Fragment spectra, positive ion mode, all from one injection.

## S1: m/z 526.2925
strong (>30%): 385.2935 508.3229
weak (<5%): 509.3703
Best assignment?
The ion is C27H45NO7P+. A better scan would help confirm this. Elutes at 404 s.

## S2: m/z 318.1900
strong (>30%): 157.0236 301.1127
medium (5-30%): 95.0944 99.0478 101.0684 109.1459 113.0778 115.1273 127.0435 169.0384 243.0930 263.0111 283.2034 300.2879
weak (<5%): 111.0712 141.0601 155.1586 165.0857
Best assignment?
The ion is C15H28NO6+. A better scan would help confirm this. Some main peaks are unassigned, so the spectrum may be mixed. Elutes at 359 s.

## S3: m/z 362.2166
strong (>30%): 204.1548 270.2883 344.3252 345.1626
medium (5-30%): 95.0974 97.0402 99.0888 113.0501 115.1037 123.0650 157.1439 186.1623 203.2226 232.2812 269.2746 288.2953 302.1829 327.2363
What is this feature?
Ion formula probably C17H32NO7+. A better scan would help confirm this. Some main peaks are unassigned, so the spectrum may be mixed. Elutes at 408 s.

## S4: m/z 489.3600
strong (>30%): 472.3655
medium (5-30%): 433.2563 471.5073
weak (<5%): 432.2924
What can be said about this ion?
Ion formula probably C26H50NO7+. The selected precursor is its M+1 isotope peak. Elutes at 368 s.

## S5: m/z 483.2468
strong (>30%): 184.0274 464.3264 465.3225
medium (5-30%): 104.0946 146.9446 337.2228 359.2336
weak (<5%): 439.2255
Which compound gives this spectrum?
Ion formula probably C23H41NaO7P+. This ion alone may not settle the call. Elutes at 413 s.

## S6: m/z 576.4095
strong (>30%): 133.0859 [C6H13O3+] 165.0909 [C10H13O2+] 233.1898 [C16H25O+] 277.2159 [C18H29O2+]
medium (5-30%): 121.0647 [C8H9O+] 131.0702 [C6H11O3+] 147.0803 [C10H11O+] 177.1120 [C8H17O4+] 191.1064 [C12H15O2+] 209.1171 [C12H17O3+] 221.1385 [C10H21O5+] 259.2051 [C18H27O+] 321.2420 447.2587 [C22H39O9+] 559.3829 [C30H55O9+]
weak (<5%): 149.0958 [C10H13O+] 167.1064 403.2318
What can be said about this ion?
[M+NH4]+ of C30H54O9; best candidate, uncertain: Anapoe-X-114, CC(C)(C)CC(C)(C)c1ccc(OCCOCCOCCOCCOCCOCCOCCOCCO)cc1. Likely class: Benzene and substituted derivatives. Estimated probability 0.61. Elutes at 360 s.
Candidates for C30H54O9 [M+NH4]+, with the chance of each: Anapoe-X-114, CC(C)(C)CC(C)(C)c1ccc(OCCOCCOCCOCCOCCOCCOCCOCCO)cc1: 61% | other: 39%

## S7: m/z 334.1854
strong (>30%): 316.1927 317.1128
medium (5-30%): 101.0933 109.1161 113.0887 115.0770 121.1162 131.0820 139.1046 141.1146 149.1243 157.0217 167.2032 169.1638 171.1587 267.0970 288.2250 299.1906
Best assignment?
The ion is C15H28NO7+. A better scan would help confirm this. Some main peaks are unassigned, so the spectrum may be mixed. Elutes at 358 s.

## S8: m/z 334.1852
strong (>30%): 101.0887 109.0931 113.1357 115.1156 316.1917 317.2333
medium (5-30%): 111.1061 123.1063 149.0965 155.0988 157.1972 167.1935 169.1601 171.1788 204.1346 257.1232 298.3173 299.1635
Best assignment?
Ion formula probably C15H28NO7+. A better scan would help confirm this. Some main peaks are unassigned, so the spectrum may be mixed. Elutes at 320 s.

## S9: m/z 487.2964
strong (>30%): 375.1717 [C21H28O4P+]
medium (5-30%): 319.1095 [C17H20O4P+] 431.2346 [C25H36O4P+]
Which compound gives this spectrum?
[M+H]+ of C29H43O4P; best candidate, uncertain: CC(C)(C)c1cc2c(c(C(C)(C)C)c1)OP(=O)(O)Oc1c(cc(C(C)(C)C)cc1C(C)(C)C)C2. Likely class: Organic phosphoric acids and derivatives. Estimated probability 0.54. Elutes at 333 s.
Candidates for C29H43O4P [M+H]+, with the chance of each: CC(C)(C)c1cc2c(c(C(C)(C)C)c1)OP(=O)(O)Oc1c(cc(C(C)(C)C)cc1C(C)(C)C)C2: 54% | CC(C)(C)c1ccc2c(C(C)(C)C)c1Cc1c(C(C)(C)C)ccc(c1C(C)(C)C)OP(=O)(O)O2: 4% | COP1(=O)Oc2c(cc(C(C)(C)C)cc2C(C)(C)C)-c2cc(C(C)(C)C)cc(C(C)(C)C)c2O1: 4% | CC(C)(C)c1cc2c(c(C(C)(C)C)c1)Cc1c(cc(C(C)(C)C)cc1C(C)(C)C)OP(=O)(O)O2: 4% | other: 34%

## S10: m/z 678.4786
strong (>30%): 133.0858 [C6H13O3+] 247.2054 [C17H27O+] 291.2314 [C19H31O2+]
medium (5-30%): 97.0643 [C6H9O+] 99.0436 [C5H7O2+] 121.0646 [C8H9O+] 123.0802 [C8H11O+] 131.0701 [C6H11O3+] 147.0803 [C10H11O+] 149.0959 [C10H13O+] 163.1116 [C11H15O+] 165.0909 [C10H13O2+] 177.1120 [C8H17O4+] 184.0728 191.1063 [C12H15O2+] 209.1169 [C12H17O3+] 273.2213 [C19H29O+]
weak (<5%): 289.2519 [C20H33O+]
Annotation?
Tentatively CCCCCCCCCc1ccc(OCCOCCOCCOCCOCCOCCOCCOCCOCCOCCO)cc1 or a related isomer (C35H64O11, [M+NH4]+). Likely class: Phenol ethers. Estimated probability 0.53. Elutes at 391 s.
Candidates for C35H64O11 [M+NH4]+, with the chance of each: CCCCCCCCCc1ccc(OCCOCCOCCOCCOCCOCCOCCOCCOCCOCCO)cc1: 34% | CC(C)CC(C)CC(C)c1ccc(OCCOCCOCCOCCOCCOCCOCCOCCOCCOCCO)cc1: 6% | CCC(C)CCC(CC)c1ccc(OCCOCCOCCOCCOCCOCCOCCOCCOCCOCCO)cc1: 6% | CCCCCCC(C)(C)c1ccc(OCCOCCOCCOCCOCCOCCOCCOCCOCCOCCO)cc1: 4% | CC(C)CCCCCCc1ccc(OCCOCCOCCOCCOCCOCCOCCOCCOCCOCCO)cc1: 3% | other: 47%

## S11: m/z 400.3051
strong (>30%): 199.0729 271.1540 [C14H23O5+ (piece *c1ccc(OCCOCCOCCOCCO)cc1)]
medium (5-30%): 98.9839 115.0573 121.0648 [C8H9O+] 133.0854 143.0101 165.0911 [C10H13O2+] 200.0764 209.1182 241.1060 277.2165 299.1609 300.1667 311.2938 [C20H39O2+] 326.8049 340.2586 382.3134
Identity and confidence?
[M+NH4]+ of C22H38O5, probably Triton X-45(n=4), CC(C)(C)CC(C)(C)c1ccc(OCCOCCOCCOCCO)cc1. Likely class: Benzene and substituted derivatives. Estimated probability 0.71. Elutes at 379 s.
Candidates for C22H38O5 [M+NH4]+, with the chance of each: Triton X-45(n=4), CC(C)(C)CC(C)(C)c1ccc(OCCOCCOCCOCCO)cc1: 71% | other: 29%

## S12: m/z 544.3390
strong (>30%): 184.0527 526.3271 [C28H49NO6P+]
medium (5-30%): 484.2384 485.2524
What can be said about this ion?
Ion formula probably C28H51NO7P+. A better scan would help confirm this. Estimated probability 0.70. Elutes at 400 s.

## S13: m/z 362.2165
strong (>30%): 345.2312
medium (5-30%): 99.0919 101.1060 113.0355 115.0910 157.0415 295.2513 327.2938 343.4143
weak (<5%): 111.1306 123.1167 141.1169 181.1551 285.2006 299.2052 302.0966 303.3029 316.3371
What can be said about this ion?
The ion is C17H32NO7+. A better scan would help confirm this. Some main peaks are unassigned, so the spectrum may be mixed. Elutes at 355 s.

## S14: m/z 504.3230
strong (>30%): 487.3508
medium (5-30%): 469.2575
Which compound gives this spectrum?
Ion formula probably C29H47NO4P+. A better scan would help confirm this. Some main peaks are unassigned, so the spectrum may be mixed. Elutes at 375 s.

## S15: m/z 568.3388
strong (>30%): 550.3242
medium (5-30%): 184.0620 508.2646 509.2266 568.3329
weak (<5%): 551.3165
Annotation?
The ion is C30H51NO7P+. A better scan would help confirm this. Elutes at 403 s.

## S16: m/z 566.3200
strong (>30%): 104.1069 [C5H14NO+] 507.2480 [C25H41NaO7P+]
medium (5-30%): 566.3221 [precursor]
weak (<5%): 146.9819 [C2H5NaO4P+]
Best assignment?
Probably LPC 20:4, C28H50NO7P, as [M+Na]+. Estimated probability 0.89. Elutes at 404 s.

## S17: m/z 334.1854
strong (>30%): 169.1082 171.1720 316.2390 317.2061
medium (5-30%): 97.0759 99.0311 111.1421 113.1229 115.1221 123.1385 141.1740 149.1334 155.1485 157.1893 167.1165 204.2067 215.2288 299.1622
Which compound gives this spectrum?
By mass alone: 169.1082 C7H13N4O+, 97.0759 C5H9N2+. No formula scored well. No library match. Elutes at 411 s.

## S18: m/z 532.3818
strong (>30%): 121.0647 [C8H9O+] 133.0859 165.0909 [C10H13O2+] 233.1898 [C16H25O+ (piece *CCOc1ccc(C(C)(C)CC(C)(C)C)cc1)] 277.2159 [C18H29O2+ (piece *CCOCCOc1ccc(C(C)(C)CC(C)(C)C)cc1)] 375.1714 403.2321 [C20H35O8+ (piece *c1ccc(OCCOCCOCCOCCOCCOCCOCCO)cc1)] 431.2344
medium (5-30%): 147.0802 [C10H11O+] 177.1121 191.1061 [C12H15O2+] 209.1170 [C12H17O3+] 259.2051 [C18H27O+] 315.1799 [C16H27O6+] 321.2422 359.2058 [C18H31O7+] 487.2964 515.3574 [C28H51O8+]
Annotation?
[M+NH4]+ of C28H50O8, probably CC(C)(C)CC(C)(C)c1ccc(OCCOCCOCCOCCOCCOCCOCCO)cc1. Likely class: Benzene and substituted derivatives. Estimated probability 0.73. Elutes at 365 s.
Candidates for C28H50O8 [M+NH4]+, with the chance of each: CC(C)(C)CC(C)(C)c1ccc(OCCOCCOCCOCCOCCOCCOCCO)cc1: 73% | other: 27%

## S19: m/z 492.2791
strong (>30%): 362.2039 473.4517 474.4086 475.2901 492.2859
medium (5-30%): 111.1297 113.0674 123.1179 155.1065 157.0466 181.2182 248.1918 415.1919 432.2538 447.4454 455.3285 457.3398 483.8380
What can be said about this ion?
The ion is C23H42NO10+. A better scan would help confirm this. Elutes at 384 s.

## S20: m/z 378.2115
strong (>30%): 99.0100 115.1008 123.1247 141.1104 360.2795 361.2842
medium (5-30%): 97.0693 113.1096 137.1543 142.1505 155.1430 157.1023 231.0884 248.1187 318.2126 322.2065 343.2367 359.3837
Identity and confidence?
By mass alone: 155.1430 C10H19O+. No formula scored well. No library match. Elutes at 369 s.

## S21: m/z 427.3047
strong (>30%): 121.0646 [C8H9O+] 133.0858 165.0908 [C10H13O2+] 209.1168 [C12H17O3+] 233.1897 [C16H25O+] 277.2158 [C18H29O2+] 315.1797 [C16H27O6+]
medium (5-30%): 123.0416 147.0804 [C10H11O+] 177.1117 185.1169 [C10H17O3+] 227.1273 [C12H19O4+] 271.1524
weak (<5%): 93.0694 149.0958 183.0624 203.1275 [C10H19O4+] 427.3111
Best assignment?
[M+H]+ of C24H42O6; best candidate, uncertain: CC(C)(C)CC(C)(C)c1ccc(OCCOCCOCCOCCOCCO)cc1. Likely class: Benzene and substituted derivatives. Estimated probability 0.68. Elutes at 377 s.
Candidates for C24H42O6 [M+H]+, with the chance of each: CC(C)(C)CC(C)(C)c1ccc(OCCOCCOCCOCCOCCO)cc1: 68% | CCCCCC(C)(C)c1ccc(OCCOCCOCCOCCOCCO)cc1: 4% | other: 28%

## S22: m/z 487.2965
strong (>30%): 375.1713 [C21H28O4P+]
medium (5-30%): 319.1091 [C17H20O4P+] 431.2343 [C25H36O4P+]
Identity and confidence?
[M+H]+ of C29H43O4P; best candidate, uncertain: CC(C)(C)c1cc2c(c(C(C)(C)C)c1)OP(=O)(O)Oc1c(cc(C(C)(C)C)cc1C(C)(C)C)C2. Likely class: Organic phosphoric acids and derivatives. Estimated probability 0.54. Elutes at 361 s.
Candidates for C29H43O4P [M+H]+, with the chance of each: CC(C)(C)c1cc2c(c(C(C)(C)C)c1)OP(=O)(O)Oc1c(cc(C(C)(C)C)cc1C(C)(C)C)C2: 54% | CC(C)(C)c1ccc2c(C(C)(C)C)c1Cc1c(C(C)(C)C)ccc(c1C(C)(C)C)OP(=O)(O)O2: 4% | COP1(=O)Oc2c(cc(C(C)(C)C)cc2C(C)(C)C)-c2cc(C(C)(C)C)cc(C(C)(C)C)c2O1: 4% | CC(C)(C)c1cc2c(c(C(C)(C)C)c1)Cc1c(cc(C(C)(C)C)cc1C(C)(C)C)OP(=O)(O)O2: 4% | other: 34%

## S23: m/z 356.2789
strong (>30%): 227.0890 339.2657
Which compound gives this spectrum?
Ion formula probably C20H38NO4+. Some main peaks are unassigned, so the spectrum may be mixed. Elutes at 386 s.

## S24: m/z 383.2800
strong (>30%): 121.0646 [C8H9O+] 165.0908 [C10H13O2+] 271.1537 [C14H23O5+ (piece *c1ccc(OCCOCCOCCOCCO)cc1)]
medium (5-30%): 133.0859 147.0802 [C10H11O+] 177.1118 183.1013 [C10H15O3+] 209.1171 [C12H17O3+] 233.1899 [C16H25O+ (piece *CCOc1ccc(C(C)(C)CC(C)(C)C)cc1)] 277.2159 [C18H29O2+ (piece *CCOCCOc1ccc(C(C)(C)CC(C)(C)C)cc1)]
weak (<5%): 227.1273 [C12H19O4+]
Identity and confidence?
[M+H]+ of C22H38O5, probably Triton X-45(n=4), CC(C)(C)CC(C)(C)c1ccc(OCCOCCOCCOCCO)cc1. Likely class: Benzene and substituted derivatives. Estimated probability 0.74. Elutes at 380 s.
Candidates for C22H38O5 [M+H]+, with the chance of each: Triton X-45(n=4), CC(C)(C)CC(C)(C)c1ccc(OCCOCCOCCOCCO)cc1: 74% | other: 26%

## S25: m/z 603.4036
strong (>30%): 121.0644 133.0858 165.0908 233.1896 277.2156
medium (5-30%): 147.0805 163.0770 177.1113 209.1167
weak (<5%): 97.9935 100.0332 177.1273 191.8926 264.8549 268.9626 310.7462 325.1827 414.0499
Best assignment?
Formula candidates: C39H55O5+, score 0.75. If right, neutral C39H54O5, [M+H]+. If C39H55O5+: main product ions: 277.2156 C18H29O2+, 233.1896 C16H25O+, 209.1167 C12H17O3+, 177.1273 C12H17O+, 165.0908 C10H13O2+, 147.0805 C10H11O+, 121.0644 C8H9O+. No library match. Elutes at 352 s.

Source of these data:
Sample origin: Homo sapiens
Acquired on: LTQ Velos ETD
This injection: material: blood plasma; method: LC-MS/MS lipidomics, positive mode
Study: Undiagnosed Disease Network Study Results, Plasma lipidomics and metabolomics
